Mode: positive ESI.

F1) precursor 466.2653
81.0704 (129) "C6H9+"; 85.0289 (143) "C4H5O2+"; 95.0859 (122) "C7H11+"; 97.0288 (334) "C5H5O2+"; 119.0857 (291) "C9H11+"; 171.1166 (148) "C13H15+"; 173.1323 (379) "C13H17+"; 175.1480 (1000) "C13H19+"; 177.1636 (834) "C13H21+"; 193.1586 (208) "C13H21O+"
Annotation: Best ion formula, uncertain: C21H40NO10+. Estimated probability 0.59. Eluted at 175 s.

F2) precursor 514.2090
85.0289 (54) "C4H5O2+"; 122.0271 (294) "C3H8NO2S+"; 127.0389 (38); 185.1322 (80) "C14H17+"; 198.1038 (36); 213.1271 (809) "C15H17O+"; 231.1376 (1000) "C15H19O2+"; 352.1572 (97) "C18H26NO4S+"
Annotation: Ion C24H36NO9S+, likely [M+H]+ of C24H35NO9S; structure open. Estimated probability 0.86. Eluted at 177 s.

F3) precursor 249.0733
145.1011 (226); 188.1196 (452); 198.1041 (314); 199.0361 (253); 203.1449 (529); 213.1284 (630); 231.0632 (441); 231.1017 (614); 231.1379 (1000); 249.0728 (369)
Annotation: Best ion formula, uncertain: C11H14NaO5+. This scan alone may not settle the call. Much of the strong signal is not assigned to this ion. Eluted at 176 s.

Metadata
Species: Stachytarpheta cayennensis
MS platform: Q Exactive
Method: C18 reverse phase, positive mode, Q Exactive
Extract: methanol-water (4:1)
Material: plant
Latitude and longitude as deposited: 21.62 N, 158.01 W
Title: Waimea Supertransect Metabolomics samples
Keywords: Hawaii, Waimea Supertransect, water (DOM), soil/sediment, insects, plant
